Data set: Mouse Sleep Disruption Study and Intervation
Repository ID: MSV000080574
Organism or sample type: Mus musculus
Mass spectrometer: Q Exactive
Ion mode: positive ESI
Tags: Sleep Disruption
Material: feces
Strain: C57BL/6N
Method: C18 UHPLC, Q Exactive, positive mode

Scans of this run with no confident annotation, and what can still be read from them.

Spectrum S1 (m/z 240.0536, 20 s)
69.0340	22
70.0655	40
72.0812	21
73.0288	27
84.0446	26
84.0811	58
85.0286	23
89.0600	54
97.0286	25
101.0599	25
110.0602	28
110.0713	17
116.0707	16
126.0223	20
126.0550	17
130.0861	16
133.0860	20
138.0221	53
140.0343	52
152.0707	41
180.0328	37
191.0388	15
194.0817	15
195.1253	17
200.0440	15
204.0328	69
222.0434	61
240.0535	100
Ion formula probably C7H14NO6S+.
Peaks: 240.0535: C7H14NO6S+ (precursor) | 222.0434: C7H12NO5S+ | 204.0328: C7H10NO4S+ | 180.0328: C5H10NO4S+ | 140.0343: C6H6NO3+ | 138.0221: C3H8NO3S+ | 133.0860: C6H13O3+ | 130.0861: C6H12NO2+ | 126.0550: C6H8NO2+ | 126.0223: C2H8NO3S+ | 116.0707: C5H10NO2+ | 110.0602: C6H8NO+ | 101.0599: C5H9O2+ | 97.0286: C5H5O2+ | 89.0600: C4H9O2+ | 85.0286: C4H5O2+ | 84.0811: C5H10N+ | 84.0446: C4H6NO+ | 73.0288: C3H5O2+ | 72.0812: C4H10N+ | 70.0655: C4H8N+ | 69.0340: C4H5O+

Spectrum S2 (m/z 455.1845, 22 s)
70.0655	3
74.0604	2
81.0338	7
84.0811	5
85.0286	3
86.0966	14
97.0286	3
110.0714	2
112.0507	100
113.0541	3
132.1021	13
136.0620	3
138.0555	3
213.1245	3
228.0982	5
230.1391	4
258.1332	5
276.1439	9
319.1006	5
Fragments with one fitting formula: 86.0966 C5H12N+, 81.0338 C5H5O+.

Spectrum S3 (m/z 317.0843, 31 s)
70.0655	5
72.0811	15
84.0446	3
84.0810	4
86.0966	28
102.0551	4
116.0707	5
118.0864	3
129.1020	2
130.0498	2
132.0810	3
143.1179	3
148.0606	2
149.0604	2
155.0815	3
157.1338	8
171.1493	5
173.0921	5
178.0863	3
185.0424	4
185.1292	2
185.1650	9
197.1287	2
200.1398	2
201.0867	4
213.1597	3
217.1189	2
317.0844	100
Mass differences fit C5H8O4 to 185.0424. Fragments with one fitting formula: 130.0498 C5H8NO3+, 116.0707 C5H10NO2+, 102.0551 C4H8NO2+, 86.0966 C5H12N+, 84.0810 C5H10N+, 84.0446 C4H6NO+, 72.0811 C4H10N+, 70.0655 C4H8N+. Commonly read as 86.0966 (leucine or isoleucine immonium), 84.0810 (lysine or pipecolate immonium), 70.0655 (proline immonium), though other structures fit.

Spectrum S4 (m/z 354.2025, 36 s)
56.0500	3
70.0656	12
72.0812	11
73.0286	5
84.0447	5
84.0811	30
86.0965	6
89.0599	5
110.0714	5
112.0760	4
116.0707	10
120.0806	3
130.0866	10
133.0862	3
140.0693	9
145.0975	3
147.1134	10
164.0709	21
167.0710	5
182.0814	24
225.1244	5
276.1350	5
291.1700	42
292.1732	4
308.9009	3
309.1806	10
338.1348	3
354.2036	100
Ranked ion formulas (unconfirmed): C17H28N3O5+ (score 0.48, explains 95%). Mass differences fit CH3NO to 309.1806. Fragments with one fitting formula: 145.0975 C6H13N2O2+, 133.0862 C6H13O3+, 130.0866 C6H12NO2+, 120.0806 C8H10N+, 116.0707 C5H10NO2+, 89.0599 C4H9O2+, 86.0965 C5H12N+, 84.0811 C5H10N+, 84.0447 C4H6NO+, 73.0286 C3H5O2+, 72.0812 C4H10N+, 70.0656 C4H8N+, 56.0500 C3H6N+. Commonly read as 84.0811 (lysine or pipecolate immonium), 70.0656 (proline immonium), though other structures fit.

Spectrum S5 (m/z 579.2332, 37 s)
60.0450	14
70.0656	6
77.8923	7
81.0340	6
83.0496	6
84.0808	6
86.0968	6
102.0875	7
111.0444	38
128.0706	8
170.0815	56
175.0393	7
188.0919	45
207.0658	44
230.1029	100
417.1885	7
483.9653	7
Fragments with one fitting formula: 111.0444 C6H7O2+, 86.0968 C5H12N+, 84.0808 C5H10N+, 83.0496 C5H7O+, 81.0340 C5H5O+, 70.0656 C4H8N+, 60.0450 C2H6NO+.

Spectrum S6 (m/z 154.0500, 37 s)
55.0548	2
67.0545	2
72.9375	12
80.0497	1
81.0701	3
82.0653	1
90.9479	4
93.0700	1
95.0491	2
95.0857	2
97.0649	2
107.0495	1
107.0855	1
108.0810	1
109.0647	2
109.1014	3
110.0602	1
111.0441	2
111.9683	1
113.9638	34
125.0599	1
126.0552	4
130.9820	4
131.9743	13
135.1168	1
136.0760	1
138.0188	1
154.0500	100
Ion formula probably C7H8NO3+. May be an in-source fragment.

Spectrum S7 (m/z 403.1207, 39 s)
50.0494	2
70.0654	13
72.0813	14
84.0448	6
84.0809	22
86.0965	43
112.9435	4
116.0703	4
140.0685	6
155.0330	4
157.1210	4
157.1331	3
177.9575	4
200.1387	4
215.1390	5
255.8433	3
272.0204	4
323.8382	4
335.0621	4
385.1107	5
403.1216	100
Mass differences fit H2O to 385.1107. Fragments with one fitting formula: 116.0703 C5H10NO2+, 86.0965 C5H12N+, 84.0809 C5H10N+, 84.0448 C4H6NO+, 72.0813 C4H10N+, 70.0654 C4H8N+. Commonly read as 86.0965 (leucine or isoleucine immonium), 84.0809 (lysine or pipecolate immonium), 70.0654 (proline immonium), though other structures fit.

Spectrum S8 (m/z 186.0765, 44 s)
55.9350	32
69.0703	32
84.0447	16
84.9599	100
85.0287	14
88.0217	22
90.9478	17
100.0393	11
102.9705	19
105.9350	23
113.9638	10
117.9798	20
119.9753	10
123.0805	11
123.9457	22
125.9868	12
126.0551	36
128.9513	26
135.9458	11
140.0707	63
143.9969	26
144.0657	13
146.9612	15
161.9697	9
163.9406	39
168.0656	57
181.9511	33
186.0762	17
Ion C8H12NO4+, likely [M+H]+ of C8H11NO4; structure open. Much of the strong signal is not assigned to this ion.

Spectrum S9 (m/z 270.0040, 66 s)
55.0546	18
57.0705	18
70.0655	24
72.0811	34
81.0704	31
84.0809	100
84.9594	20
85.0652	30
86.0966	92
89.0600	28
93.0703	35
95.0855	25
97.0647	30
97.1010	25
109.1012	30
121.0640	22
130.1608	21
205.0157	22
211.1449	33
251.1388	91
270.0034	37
Ion formula C8H9NNaO6S+; adduct and structure open. This ion alone may not settle the call.

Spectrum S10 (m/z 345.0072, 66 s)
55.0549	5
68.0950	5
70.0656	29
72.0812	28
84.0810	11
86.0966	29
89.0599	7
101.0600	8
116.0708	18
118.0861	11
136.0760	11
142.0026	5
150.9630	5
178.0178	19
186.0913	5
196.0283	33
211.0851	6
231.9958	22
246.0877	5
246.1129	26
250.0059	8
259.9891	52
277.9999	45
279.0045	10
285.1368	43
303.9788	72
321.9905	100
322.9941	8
Fragments with one fitting formula: 118.0861 C5H12NO2+, 116.0708 C5H10NO2+, 101.0600 C5H9O2+, 89.0599 C4H9O2+, 86.0966 C5H12N+, 84.0810 C5H10N+, 72.0812 C4H10N+, 70.0656 C4H8N+, 55.0549 C4H7+. Commonly read as 86.0966 (leucine or isoleucine immonium), 70.0656 (proline immonium), though other structures fit.

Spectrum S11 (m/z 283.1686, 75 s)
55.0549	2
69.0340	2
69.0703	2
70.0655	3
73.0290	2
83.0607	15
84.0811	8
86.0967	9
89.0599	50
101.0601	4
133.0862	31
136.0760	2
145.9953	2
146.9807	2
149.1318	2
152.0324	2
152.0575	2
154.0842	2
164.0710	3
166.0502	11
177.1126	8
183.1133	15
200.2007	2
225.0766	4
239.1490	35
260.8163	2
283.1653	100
Fragments with one fitting formula: 101.0601 C5H9O2+, 89.0599 C4H9O2+, 86.0967 C5H12N+, 84.0811 C5H10N+, 83.0607 C4H7N2+, 70.0655 C4H8N+. Commonly read as 89.0599 (polyethylene glycol unit), 86.0967 (leucine or isoleucine immonium), 84.0811 (lysine or pipecolate immonium), though other structures fit.

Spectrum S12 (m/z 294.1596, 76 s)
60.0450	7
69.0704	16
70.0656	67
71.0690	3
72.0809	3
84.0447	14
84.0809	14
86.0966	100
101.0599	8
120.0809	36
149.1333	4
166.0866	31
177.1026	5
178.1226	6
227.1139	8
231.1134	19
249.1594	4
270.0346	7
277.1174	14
Ranked ion formulas (unconfirmed): C18H20N3O+ (score 0.74, explains 64%). The first would be C18H19N3O as [M+H]+. Assuming C18H20N3O+: main product ions: 178.1226 C11H16NO+, 177.1026 C10H13N2O+, 120.0809 C8H10N+, 86.0966 C5H12N+, 84.0809 C5H10N+, 84.0447 C4H6NO+, 70.0656 C4H8N+, 69.0704 C5H9+, 60.0450 C2H6NO+.

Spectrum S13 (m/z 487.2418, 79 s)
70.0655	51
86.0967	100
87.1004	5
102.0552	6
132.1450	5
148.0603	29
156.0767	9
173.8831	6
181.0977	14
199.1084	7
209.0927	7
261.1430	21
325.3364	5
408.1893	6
Ion C21H35N4O9+, likely [M+H]+ of C21H34N4O9; structure open.
Candidates for C21H34N4O9 [M+H]+, with the chance of each: 0.07 CC(C)CC(NC(=O)C1CCCN1C(=O)C(N)CCC(=O)O)C(=O)NC(CCC(=O)O)C(=O)O (in silico) | 0.03 CCC(C)C(NC(=O)C1CCCN1C(=O)C(N)CCC(=O)O)C(=O)NC(CCC(=O)O)C(=O)O (in silico) | 0.90 other
Peaks: 209.0927: C10H13N2O3+ | 199.1084: C9H15N2O3+ | 181.0977: C9H13N2O2+ | 156.0767: C6H10N3O2+ | 148.0603: C5H10NO4+ | 102.0552: C4H8NO2+ | 86.0967: C5H12N+ | 70.0655: C4H8N+

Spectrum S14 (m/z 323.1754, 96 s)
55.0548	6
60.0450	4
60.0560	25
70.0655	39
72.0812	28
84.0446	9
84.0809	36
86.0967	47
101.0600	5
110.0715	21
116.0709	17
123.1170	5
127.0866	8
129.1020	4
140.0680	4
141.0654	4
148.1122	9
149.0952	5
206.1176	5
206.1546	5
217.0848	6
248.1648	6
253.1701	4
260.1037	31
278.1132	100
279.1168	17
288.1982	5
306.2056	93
Fragments with one fitting formula: 148.1122 C10H14N+, 116.0709 C5H10NO2+, 101.0600 C5H9O2+, 86.0967 C5H12N+, 84.0809 C5H10N+, 84.0446 C4H6NO+, 72.0812 C4H10N+, 70.0655 C4H8N+, 55.0548 C4H7+. Commonly read as 86.0967 (leucine or isoleucine immonium), 84.0809 (lysine or pipecolate immonium), 70.0655 (proline immonium), though other structures fit.

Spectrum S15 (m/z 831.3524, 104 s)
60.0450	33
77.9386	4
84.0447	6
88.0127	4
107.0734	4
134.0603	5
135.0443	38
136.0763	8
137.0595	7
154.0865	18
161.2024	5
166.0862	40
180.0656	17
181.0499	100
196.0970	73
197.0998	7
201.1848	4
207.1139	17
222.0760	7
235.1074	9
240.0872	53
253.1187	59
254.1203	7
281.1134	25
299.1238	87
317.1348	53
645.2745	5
Fragments with one fitting formula: 136.0763 C8H10NO+, 84.0447 C4H6NO+, 60.0450 C2H6NO+.

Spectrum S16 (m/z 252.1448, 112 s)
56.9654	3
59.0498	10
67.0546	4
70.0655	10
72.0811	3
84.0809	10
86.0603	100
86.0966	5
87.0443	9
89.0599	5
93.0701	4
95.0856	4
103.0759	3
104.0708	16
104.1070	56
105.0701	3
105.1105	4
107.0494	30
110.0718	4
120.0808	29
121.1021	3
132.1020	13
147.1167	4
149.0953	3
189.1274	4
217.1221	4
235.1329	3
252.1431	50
Ion formula probably C10H22NO6+. This ion alone may not settle the call.
Peaks: 252.1431: C10H22NO6+ (precursor) | 132.1020: C6H14NO2+ | 120.0808: C8H10N+ | 107.0494: C7H7O+ | 104.1070: C5H14NO+ | 104.0708: C4H10NO2+ | 89.0599: C4H9O2+ | 87.0443: C4H7O2+ | 86.0966: C5H12N+ | 86.0603: C4H8NO+ | 84.0809: C5H10N+ | 70.0655: C4H8N+ | 67.0546: C5H7+ | 59.0498: C3H7O+

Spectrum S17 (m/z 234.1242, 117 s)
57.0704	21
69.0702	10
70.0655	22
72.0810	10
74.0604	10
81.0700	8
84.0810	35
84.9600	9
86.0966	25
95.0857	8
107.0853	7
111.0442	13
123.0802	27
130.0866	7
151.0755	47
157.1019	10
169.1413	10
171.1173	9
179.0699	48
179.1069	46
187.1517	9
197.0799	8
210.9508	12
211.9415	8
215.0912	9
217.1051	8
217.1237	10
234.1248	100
Ion formula probably C12H16N3O2+. The call may need more than this one scan.
Peaks: 234.1248: C12H16N3O2+ (precursor) | 179.1069: C11H15O2+ | 179.0699: C8H9N3O2+• | 151.0755: C9H11O2+ | 130.0866: C6H12NO2+ | 123.0802: C8H11O+ | 111.0442: C6H7O2+ | 107.0853: C8H11+ | 95.0857: C7H11+ | 86.0966: C5H12N+ | 84.0810: C5H10N+ | 81.0700: C6H9+ | 74.0604: C3H8NO+ | 72.0810: C4H10N+ | 70.0655: C4H8N+ | 69.0702: C5H9+ | 57.0704: C4H9+

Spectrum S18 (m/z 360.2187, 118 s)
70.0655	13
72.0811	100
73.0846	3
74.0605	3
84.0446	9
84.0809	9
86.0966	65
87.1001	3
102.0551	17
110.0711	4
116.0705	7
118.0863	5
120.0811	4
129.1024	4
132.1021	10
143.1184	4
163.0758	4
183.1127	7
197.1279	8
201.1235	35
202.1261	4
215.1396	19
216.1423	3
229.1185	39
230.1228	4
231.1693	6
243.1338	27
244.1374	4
Ion formula probably C21H30NO4+. The call may need more than this one scan.
Peaks: 163.0758: C10H11O2+ | 132.1021: C6H14NO2+ | 118.0863: C5H12NO2+ | 116.0705: C5H10NO2+ | 102.0551: C4H8NO2+ | 86.0966: C5H12N+ | 84.0809: C5H10N+ | 84.0446: C4H6NO+ | 72.0811: C4H10N+ | 70.0655: C4H8N+

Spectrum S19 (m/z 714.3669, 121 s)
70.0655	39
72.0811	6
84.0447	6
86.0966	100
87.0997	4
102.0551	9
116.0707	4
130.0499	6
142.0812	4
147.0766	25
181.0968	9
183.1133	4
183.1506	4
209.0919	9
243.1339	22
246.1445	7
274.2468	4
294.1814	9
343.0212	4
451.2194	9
Ion C31H52N7O12+, likely [M+H]+ of C31H51N7O12; structure open.
Peaks: 294.1814: C15H24N3O3+ | 246.1445: C10H20N3O4+ | 243.1339: C11H19N2O4+ | 209.0919: C10H13N2O3+ | 181.0968: C9H13N2O2+ | 147.0766: C5H11N2O3+ | 130.0499: C5H8NO3+ | 116.0707: C5H10NO2+ | 102.0551: C4H8NO2+ | 86.0966: C5H12N+ | 84.0447: C4H6NO+ | 72.0811: C4H10N+ | 70.0655: C4H8N+
